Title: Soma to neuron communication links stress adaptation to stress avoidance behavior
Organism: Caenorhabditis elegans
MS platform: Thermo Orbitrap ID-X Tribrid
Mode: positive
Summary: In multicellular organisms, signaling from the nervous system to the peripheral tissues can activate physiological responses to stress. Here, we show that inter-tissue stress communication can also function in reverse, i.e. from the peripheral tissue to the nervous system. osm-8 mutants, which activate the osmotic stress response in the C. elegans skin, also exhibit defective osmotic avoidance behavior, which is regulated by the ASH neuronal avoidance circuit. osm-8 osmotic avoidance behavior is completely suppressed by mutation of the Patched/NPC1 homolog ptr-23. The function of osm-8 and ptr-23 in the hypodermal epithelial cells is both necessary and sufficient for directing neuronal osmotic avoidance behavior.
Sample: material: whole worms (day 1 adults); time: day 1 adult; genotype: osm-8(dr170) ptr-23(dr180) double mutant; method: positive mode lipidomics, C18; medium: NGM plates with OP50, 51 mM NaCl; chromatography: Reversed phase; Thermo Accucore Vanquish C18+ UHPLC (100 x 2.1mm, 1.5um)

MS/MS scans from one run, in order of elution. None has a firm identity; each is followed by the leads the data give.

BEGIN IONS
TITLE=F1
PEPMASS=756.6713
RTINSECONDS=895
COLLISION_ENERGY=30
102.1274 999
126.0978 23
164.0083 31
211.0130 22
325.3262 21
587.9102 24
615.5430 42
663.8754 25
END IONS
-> Tentative composition C45H90NO7+. A better scan would help confirm this.

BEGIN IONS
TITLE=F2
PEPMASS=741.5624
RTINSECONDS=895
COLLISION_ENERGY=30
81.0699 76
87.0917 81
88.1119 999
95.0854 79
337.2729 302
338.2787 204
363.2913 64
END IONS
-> The ion is C42H79NO7P+. Class: Glycerophospholipids. The selected precursor is its M+1 isotope peak.

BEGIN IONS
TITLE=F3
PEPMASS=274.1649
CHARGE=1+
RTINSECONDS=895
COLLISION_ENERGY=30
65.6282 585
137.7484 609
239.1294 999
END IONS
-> Tentative composition C13H24NO5+. A better scan would help confirm this. The spectrum may be mixed.

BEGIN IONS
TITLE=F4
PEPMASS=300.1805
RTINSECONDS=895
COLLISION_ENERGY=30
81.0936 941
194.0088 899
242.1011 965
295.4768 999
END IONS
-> Tentative composition C15H26NO5+. This ion alone may not settle the call. Much of the strong signal is not assigned to this ion.

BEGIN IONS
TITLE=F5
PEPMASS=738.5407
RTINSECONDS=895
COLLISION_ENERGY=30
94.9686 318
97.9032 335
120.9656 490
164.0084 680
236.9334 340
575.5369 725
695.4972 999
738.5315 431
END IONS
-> Likely formula C40H78NO7P ([M+Na]+, ion C40H78NNaO7P+). Class: Glycerophospholipids.
Annotated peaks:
164.0084: C2H8NNaO4P+
695.4972: C38H73NaO7P+ loss of C2H5N
738.5315: precursor

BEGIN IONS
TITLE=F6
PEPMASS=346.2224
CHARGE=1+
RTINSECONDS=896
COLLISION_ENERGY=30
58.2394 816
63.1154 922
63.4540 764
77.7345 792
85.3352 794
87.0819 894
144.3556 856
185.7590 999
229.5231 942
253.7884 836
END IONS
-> Tentative composition C17H32NO6+. A better scan would help confirm this. Much of the strong signal is not assigned to this ion.

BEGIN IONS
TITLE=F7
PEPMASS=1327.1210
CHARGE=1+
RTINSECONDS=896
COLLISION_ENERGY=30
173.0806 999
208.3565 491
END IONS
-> Likely formula C39H74O7 ([2M+NH4]+, ion C78H152NO14+). This ion alone may not settle the call.
Annotated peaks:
173.0806: C8H13O4+

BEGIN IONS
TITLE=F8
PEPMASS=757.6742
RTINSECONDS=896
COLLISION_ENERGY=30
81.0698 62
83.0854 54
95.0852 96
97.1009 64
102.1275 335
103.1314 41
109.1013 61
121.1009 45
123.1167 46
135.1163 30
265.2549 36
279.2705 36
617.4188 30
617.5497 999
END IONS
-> Tentative composition C45H90NO7+. The selected precursor is its M+1 isotope peak.
